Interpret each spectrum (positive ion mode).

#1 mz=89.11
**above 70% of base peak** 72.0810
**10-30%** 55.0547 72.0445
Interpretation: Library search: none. No confident formula. Observed at 1370 s.

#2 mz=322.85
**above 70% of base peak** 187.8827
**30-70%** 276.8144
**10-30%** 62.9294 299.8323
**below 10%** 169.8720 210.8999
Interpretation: Reads as inorganic or metal-containing ion. (p = 0.80). Observed at 1389 s.

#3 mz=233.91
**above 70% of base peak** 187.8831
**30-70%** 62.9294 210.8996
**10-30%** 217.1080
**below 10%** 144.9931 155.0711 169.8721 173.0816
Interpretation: Reads as inorganic or metal-containing ion. (p = 0.80). Observed at 1362 s.

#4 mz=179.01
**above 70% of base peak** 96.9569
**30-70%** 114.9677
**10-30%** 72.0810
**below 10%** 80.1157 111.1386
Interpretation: Reads as inorganic or metal-containing ion. (p = 0.65). Observed at 1405 s.

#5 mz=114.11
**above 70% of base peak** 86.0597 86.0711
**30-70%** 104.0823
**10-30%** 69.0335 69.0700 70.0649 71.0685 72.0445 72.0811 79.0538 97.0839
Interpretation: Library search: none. No confident formula. Observed at 1372 s.

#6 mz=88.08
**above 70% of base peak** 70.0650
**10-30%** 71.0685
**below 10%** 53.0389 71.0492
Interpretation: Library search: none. No confident formula. Observed at 1387 s.

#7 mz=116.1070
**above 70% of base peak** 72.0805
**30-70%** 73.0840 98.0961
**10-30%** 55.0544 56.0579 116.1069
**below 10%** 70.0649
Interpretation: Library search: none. No confident formula. Small ions: 98.0961 C6H12N+, 72.0805 C4H10N+, 70.0649 C4H8N+, 55.0544 C4H7+. Observed at 1411 s.

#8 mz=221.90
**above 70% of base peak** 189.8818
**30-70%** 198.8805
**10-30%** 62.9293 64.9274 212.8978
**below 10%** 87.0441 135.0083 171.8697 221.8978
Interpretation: Reads as inorganic or metal-containing ion. (p = 0.80). Observed at 1392 s.

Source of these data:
Organism or sample type: Homo sapiens
Acquired on: Q Exactive
Method: pHILIC, Q Exactive, positive mode MS/MS
Smoking: NonSmoker
Extract: chloroform/methanol/water (1:3:1)
Clinical group: resistant hypertension patients
Material: urine
Data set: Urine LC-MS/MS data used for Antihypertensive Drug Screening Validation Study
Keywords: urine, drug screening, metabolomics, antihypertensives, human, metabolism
